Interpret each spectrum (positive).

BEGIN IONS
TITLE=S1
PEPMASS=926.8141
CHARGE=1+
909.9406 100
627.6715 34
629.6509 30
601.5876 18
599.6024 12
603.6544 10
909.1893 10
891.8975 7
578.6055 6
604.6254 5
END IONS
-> Tentative composition C59H108NO6+. This scan alone may not settle the call. Much of the strong signal is not assigned to this ion. Elutes at 27.8 min.

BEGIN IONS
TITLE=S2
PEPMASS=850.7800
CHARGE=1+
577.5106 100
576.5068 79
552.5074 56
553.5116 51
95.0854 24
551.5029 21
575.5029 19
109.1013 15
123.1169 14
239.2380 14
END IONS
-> Tentative composition C53H102NO6+. The selected precursor is its M+2 isotope peak. Elutes at 27.9 min.

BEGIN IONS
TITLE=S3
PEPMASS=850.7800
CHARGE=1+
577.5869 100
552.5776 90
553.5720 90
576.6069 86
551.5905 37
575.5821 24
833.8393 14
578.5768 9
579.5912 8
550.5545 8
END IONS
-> Tentative composition C53H102NO6+. The selected precursor is its M+2 isotope peak. Elutes at 27.9 min.

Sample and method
Source: Homo sapiens
Mass spectrometer: LTQ Velos ETD
Preparation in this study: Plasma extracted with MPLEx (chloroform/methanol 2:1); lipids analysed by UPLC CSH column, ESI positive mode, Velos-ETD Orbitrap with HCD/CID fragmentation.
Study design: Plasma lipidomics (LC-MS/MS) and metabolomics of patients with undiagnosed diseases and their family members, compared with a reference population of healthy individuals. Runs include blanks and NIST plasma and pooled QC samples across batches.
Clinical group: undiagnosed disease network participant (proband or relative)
Material: blood plasma
Method: LC-MS/MS lipidomics, positive mode
Project: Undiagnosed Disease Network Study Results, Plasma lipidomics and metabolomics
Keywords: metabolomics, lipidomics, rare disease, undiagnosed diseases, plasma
